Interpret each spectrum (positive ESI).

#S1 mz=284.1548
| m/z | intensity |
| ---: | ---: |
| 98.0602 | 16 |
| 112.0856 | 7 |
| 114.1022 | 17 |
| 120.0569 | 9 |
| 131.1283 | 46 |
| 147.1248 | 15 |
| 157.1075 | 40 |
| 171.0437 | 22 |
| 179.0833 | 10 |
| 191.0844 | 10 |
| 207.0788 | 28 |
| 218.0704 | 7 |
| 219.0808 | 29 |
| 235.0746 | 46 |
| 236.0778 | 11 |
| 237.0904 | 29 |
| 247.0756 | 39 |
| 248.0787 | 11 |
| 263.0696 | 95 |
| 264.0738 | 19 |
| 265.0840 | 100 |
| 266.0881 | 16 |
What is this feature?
Low-mass fragments fit 131.1283 C5H15N4+, 98.0602 C5H8NO+. Observed at 3.3 min.

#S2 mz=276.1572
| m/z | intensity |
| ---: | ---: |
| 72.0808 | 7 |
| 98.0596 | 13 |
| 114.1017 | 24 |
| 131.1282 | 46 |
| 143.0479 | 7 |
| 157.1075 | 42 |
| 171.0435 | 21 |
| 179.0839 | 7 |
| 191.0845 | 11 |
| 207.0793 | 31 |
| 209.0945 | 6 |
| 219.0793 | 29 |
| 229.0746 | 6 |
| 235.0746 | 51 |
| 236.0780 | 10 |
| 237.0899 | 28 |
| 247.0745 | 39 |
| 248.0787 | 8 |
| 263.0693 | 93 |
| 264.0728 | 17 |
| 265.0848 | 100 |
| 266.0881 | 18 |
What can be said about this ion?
Low-mass fragments fit 131.1282 C5H15N4+, 72.0808 C4H10N+. Observed at 3.5 min.

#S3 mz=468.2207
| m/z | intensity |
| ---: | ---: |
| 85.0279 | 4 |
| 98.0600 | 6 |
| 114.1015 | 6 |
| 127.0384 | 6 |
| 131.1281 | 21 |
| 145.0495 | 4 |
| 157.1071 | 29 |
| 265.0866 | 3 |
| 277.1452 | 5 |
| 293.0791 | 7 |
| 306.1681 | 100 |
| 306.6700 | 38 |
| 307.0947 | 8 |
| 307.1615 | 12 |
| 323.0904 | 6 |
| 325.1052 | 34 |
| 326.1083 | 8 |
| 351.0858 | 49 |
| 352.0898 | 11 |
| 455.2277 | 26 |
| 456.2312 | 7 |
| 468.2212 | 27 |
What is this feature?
Losses from the precursor: C6H10O5 to 306.1681. Low-mass fragments fit 131.1281 C5H15N4+. Observed at 3.2 min.

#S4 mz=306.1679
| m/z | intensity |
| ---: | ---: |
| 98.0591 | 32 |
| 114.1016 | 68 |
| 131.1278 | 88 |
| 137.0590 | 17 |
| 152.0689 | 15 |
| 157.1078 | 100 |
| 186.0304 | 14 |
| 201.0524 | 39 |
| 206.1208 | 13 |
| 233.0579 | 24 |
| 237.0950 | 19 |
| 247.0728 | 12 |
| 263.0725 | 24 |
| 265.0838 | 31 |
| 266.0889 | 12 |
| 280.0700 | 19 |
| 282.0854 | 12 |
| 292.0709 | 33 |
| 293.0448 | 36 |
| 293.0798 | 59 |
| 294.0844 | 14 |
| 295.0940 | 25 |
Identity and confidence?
Low-mass fragments fit 131.1278 C5H15N4+. Observed at 3.4 min.

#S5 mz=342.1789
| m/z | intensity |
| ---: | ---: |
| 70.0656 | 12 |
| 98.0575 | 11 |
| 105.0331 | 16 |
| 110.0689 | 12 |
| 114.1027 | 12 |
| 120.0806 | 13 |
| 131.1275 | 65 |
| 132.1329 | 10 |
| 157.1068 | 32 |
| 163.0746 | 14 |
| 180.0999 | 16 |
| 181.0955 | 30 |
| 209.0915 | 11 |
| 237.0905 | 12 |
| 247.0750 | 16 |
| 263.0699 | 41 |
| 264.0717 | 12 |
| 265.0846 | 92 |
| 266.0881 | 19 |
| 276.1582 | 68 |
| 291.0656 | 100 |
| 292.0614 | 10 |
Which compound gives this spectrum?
Low-mass fragments fit 131.1275 C5H15N4+, 120.0806 C8H10N+, 70.0656 C4H8N+. Observed at 3.3 min.

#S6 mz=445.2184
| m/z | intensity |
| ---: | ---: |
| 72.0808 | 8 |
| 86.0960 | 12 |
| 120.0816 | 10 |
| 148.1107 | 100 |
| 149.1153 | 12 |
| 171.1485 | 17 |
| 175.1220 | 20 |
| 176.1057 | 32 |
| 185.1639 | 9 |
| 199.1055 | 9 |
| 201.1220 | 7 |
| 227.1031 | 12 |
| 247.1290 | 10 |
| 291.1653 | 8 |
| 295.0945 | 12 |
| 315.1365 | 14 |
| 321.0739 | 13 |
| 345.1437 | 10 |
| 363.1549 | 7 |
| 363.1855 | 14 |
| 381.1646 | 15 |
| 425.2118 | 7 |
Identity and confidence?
Low-mass fragments fit 148.1107 C10H14N+, 86.0960 C5H12N+, 72.0808 C4H10N+. Observed at 3.5 min.

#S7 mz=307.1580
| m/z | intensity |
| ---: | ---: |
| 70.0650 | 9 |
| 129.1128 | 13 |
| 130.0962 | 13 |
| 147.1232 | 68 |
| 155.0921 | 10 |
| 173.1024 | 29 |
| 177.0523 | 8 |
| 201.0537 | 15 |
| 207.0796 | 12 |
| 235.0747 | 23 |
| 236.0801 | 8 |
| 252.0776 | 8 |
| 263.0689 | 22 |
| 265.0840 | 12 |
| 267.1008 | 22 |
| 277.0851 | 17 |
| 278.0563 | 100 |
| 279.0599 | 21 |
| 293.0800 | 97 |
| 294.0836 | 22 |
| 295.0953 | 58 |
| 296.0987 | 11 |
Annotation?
Likely metal adduct ion. (p = 0.56). Observed at 3.2 min.

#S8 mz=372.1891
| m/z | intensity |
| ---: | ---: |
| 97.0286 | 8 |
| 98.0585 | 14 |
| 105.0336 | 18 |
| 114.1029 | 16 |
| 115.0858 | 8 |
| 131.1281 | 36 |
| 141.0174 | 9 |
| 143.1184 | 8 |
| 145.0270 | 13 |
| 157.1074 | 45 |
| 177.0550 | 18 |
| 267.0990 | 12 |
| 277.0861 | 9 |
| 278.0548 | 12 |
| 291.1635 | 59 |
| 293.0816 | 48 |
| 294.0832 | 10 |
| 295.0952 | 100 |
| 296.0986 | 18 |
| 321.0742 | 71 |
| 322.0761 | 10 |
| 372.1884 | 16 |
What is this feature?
Low-mass fragments fit 131.1281 C5H15N4+, 115.0858 C5H11N2O+, 97.0286 C5H5O2+. Observed at 3.2 min.

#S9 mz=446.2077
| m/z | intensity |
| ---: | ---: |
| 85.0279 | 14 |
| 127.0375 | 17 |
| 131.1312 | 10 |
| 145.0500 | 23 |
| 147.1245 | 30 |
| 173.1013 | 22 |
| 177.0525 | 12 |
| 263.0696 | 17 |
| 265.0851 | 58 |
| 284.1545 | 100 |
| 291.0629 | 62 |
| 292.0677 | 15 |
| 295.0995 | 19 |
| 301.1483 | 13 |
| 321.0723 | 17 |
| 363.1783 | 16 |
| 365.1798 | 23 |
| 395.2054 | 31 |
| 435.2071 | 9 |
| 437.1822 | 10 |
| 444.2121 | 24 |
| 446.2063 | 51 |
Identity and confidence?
Losses from the precursor: C6H10O5 to 284.1545. Low-mass fragments fit 173.1013 C6H13N4O2+, 85.0279 C4H5O2+. Observed at 3.1 min.

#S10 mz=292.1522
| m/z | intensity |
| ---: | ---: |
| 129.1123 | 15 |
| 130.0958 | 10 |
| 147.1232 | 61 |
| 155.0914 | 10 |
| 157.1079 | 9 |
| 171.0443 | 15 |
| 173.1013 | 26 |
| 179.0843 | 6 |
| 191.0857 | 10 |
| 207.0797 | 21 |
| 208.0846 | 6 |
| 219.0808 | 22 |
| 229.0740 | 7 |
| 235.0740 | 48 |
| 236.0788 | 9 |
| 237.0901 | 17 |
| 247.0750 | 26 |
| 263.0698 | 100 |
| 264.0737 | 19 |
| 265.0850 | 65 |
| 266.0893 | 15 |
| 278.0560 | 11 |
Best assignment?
Low-mass fragments fit 173.1013 C6H13N4O2+, 147.1232 C5H15N4O+, 130.0958 C5H12N3O+. Observed at 3.2 min.

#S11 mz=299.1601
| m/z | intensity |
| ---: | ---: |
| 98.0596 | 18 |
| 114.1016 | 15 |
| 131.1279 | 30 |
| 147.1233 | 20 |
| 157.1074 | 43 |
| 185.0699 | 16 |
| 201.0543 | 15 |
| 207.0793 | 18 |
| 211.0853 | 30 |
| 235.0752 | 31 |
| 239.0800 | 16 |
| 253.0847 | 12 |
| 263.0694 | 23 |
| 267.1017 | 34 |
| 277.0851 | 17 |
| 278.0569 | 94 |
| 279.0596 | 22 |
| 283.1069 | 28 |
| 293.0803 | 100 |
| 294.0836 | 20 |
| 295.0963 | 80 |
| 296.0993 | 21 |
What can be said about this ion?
Low-mass fragments fit 147.1233 C5H15N4O+, 131.1279 C5H15N4+. Observed at 3.3 min.

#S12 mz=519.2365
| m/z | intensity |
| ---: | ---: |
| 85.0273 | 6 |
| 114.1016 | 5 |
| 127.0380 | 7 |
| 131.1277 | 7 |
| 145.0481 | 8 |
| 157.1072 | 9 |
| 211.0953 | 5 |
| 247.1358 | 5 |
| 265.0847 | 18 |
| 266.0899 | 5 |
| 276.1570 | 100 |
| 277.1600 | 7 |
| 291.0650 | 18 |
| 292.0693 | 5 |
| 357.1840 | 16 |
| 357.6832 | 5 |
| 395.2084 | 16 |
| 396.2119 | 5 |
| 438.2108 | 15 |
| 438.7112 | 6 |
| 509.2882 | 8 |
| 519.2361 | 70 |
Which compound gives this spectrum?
Losses from the precursor: C6H10O5 to 357.1840. Low-mass fragments fit 131.1277 C5H15N4+. Observed at 3.1 min.

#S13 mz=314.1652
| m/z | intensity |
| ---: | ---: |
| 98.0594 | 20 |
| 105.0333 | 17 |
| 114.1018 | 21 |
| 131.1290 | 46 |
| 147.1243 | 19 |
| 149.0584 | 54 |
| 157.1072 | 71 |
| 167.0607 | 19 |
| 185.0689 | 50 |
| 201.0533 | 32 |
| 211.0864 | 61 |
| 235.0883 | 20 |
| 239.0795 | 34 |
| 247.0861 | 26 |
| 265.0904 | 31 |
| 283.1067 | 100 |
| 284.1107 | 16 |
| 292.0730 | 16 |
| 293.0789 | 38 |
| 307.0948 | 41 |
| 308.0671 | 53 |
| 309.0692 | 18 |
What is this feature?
Low-mass fragments fit 147.1243 C5H15N4O+, 131.1290 C5H15N4+. Observed at 3.4 min.

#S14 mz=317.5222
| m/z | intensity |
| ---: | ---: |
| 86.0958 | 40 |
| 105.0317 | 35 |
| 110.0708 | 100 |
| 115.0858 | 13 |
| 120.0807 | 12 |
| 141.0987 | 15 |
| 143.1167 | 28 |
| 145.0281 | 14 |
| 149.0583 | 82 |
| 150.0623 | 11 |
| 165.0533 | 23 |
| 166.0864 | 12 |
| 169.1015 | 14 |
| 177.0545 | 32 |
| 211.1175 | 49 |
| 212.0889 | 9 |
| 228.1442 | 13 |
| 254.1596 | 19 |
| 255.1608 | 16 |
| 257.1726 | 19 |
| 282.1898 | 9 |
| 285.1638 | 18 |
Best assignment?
Low-mass fragments fit 115.0858 C5H11N2O+, 86.0958 C5H12N+. Commonly read as 86.0958 (leucine or isoleucine immonium), though other structures fit. Observed at 3.4 min.

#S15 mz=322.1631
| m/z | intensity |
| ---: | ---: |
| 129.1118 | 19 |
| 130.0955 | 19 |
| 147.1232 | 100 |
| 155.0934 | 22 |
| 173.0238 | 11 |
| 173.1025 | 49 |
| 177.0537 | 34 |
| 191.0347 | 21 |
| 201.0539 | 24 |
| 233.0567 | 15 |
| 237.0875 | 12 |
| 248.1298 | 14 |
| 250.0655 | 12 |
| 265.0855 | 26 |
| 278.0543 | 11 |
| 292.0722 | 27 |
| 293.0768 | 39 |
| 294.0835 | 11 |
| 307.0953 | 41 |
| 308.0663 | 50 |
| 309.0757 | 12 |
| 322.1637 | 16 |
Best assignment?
Low-mass fragments fit 147.1232 C5H15N4O+, 129.1118 C5H13N4+. Observed at 3.3 min.

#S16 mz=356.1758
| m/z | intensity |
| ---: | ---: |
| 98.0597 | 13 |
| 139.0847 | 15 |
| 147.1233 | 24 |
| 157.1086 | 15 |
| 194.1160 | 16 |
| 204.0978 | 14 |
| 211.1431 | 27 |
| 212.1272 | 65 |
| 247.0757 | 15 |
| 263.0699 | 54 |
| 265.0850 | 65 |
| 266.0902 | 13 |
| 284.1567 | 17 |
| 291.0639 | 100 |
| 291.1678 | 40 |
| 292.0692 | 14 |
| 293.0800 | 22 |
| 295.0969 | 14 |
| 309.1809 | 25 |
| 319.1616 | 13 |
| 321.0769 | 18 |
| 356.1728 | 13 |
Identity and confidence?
Low-mass fragments fit 147.1233 C5H15N4O+. Observed at 3.4 min.

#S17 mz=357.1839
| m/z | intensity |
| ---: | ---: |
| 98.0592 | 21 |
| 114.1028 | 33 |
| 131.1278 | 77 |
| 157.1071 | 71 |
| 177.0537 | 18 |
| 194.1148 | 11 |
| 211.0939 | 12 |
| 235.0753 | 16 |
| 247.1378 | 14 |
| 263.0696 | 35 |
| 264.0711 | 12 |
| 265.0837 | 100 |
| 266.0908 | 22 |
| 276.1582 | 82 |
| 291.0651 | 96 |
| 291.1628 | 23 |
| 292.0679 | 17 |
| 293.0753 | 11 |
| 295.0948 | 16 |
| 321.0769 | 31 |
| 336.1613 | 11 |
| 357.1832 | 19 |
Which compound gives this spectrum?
Low-mass fragments fit 131.1278 C5H15N4+. Observed at 3.3 min.

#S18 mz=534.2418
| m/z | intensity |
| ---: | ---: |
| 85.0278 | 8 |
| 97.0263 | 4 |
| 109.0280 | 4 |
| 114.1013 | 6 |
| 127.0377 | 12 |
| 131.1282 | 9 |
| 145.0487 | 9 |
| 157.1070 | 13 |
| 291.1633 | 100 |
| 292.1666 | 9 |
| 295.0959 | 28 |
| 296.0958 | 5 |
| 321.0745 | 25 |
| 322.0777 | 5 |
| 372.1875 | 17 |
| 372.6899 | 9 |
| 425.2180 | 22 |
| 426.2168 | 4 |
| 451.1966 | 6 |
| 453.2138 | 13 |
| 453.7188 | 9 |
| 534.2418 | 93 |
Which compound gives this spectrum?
Losses from the precursor: C6H10O5 to 372.1875. Low-mass fragments fit 131.1282 C5H15N4+, 114.1013 C5H12N3+, 85.0278 C4H5O2+. Observed at 3.1 min.

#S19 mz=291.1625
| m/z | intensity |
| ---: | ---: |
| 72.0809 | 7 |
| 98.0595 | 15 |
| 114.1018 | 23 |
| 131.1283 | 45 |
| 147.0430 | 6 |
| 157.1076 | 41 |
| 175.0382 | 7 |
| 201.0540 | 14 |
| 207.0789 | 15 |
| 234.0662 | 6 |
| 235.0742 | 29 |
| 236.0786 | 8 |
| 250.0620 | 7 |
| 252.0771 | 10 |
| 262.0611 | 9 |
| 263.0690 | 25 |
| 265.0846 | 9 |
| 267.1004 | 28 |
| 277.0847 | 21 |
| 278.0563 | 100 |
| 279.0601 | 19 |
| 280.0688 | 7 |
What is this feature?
Low-mass fragments fit 131.1283 C5H15N4+, 72.0809 C4H10N+. Observed at 3.5 min.

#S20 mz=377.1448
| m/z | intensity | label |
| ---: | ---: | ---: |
| 110.0703 | 6 | C5H8N3+ |
| 120.0805 | 4 | C8H10N+ |
| 147.0422 | 3 |  |
| 147.1227 | 5 | C5H15N4O+ |
| 172.0863 | 17 | C10H10N3+ |
| 173.0995 | 3 |  |
| 177.0547 | 4 | C10H9O3+ |
| 200.0779 | 6 |  |
| 216.0767 | 11 |  |
| 243.0860 | 100 |  |
| 244.0872 | 15 |  |
| 267.1005 | 3 |  |
| 273.1547 | 4 |  |
| 278.0590 | 4 |  |
| 291.1602 | 4 |  |
| 293.0816 | 15 |  |
| 295.0987 | 9 |  |
| 307.1601 | 3 |  |
| 321.0743 | 6 |  |
| 351.0844 | 3 |  |
| 359.1287 | 6 |  |
| 377.1460 | 39 | C17H21N4O6+ precursor |
Annotation?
Likely Riboflavin, Cc1cc2nc3c(=O)[nH]c(=O)nc-3n(CC(O)C(O)C(O)CO)c2cc1C (C17H20N4O6, [M+H]+). Class: Pteridines and derivatives. (p = 0.88). Observed at 3.3 min.
Structure candidates for C17H20N4O6 [M+H]+, most likely first: Riboflavin, Cc1cc2nc3c(=O)[nH]c(=O)nc-3n(CC(O)C(O)C(O)CO)c2cc1C: 0.88 | other: 0.12

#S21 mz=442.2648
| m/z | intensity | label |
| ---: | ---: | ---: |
| 72.0806 | 12 | C4H10N+ |
| 86.0954 | 17 | C5H12N+ |
| 148.1109 | 100 | C10H14N+ |
| 164.1060 | 21 | C10H14NO+ |
| 171.1486 | 20 | C9H19N2O+ |
| 175.1229 | 19 | C11H15N2+ |
| 176.1059 | 21 | C11H14NO+ |
| 185.1624 | 20 |  |
| 199.1073 | 16 | C9H15N2O3+ |
| 212.1251 | 11 | C9H16N4O2+• |
| 227.1028 | 20 | C10H15N2O4+ |
| 230.1376 | 33 |  |
| 247.1255 | 12 |  |
| 293.0797 | 15 |  |
| 295.0969 | 24 |  |
| 315.1377 | 11 |  |
| 315.1663 | 15 |  |
| 321.0762 | 16 |  |
| 357.1810 | 34 |  |
| 363.1808 | 19 |  |
| 381.1661 | 16 |  |
| 405.2029 | 12 |  |
Which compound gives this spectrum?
Likely formula C20H35N5O6 ([M+H]+, ion C20H36N5O6+). A better scan would help confirm this. (p = 0.90). Observed at 3.5 min.
Structure candidates for C20H35N5O6 [M+H]+, most likely first: CCC(C)C(NC(=O)C1CCCN1C(=O)C(NC(=O)C(N)CC(N)=O)C(C)C)C(=O)O (in silico): 0.10 | CC(C)CC(NC(=O)C1CCCN1C(=O)C(NC(=O)C(N)CC(N)=O)C(C)C)C(=O)O (in silico): 0.05 | other: 0.85

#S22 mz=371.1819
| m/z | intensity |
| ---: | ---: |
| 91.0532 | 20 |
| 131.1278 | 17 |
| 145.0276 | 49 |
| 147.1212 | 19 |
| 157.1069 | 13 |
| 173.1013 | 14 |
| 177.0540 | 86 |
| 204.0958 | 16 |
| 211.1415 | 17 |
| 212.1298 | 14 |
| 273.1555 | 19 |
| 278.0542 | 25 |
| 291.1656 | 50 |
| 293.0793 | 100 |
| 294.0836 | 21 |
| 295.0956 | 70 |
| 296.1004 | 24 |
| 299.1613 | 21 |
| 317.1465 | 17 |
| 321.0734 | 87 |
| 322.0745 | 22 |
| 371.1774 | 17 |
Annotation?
Low-mass fragments fit 173.1013 C6H13N4O2+, 131.1278 C5H15N4+. Observed at 3.4 min.

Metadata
Source given for the study: food metagenome
MS platform: maXis
Preparation in this study: Standard global foodomics ethanol extraction; C18 reversed-phase UHPLC; Bruker maXis Impact QTOF, positive polarity LC-MS/MS.
This injection: method: C18 RP-UHPLC, positive mode, Bruker maXis Impact; material: home brewed beer; beverage category: beer; extract: ethanol extraction
Project: GFOP beverage
MassIVE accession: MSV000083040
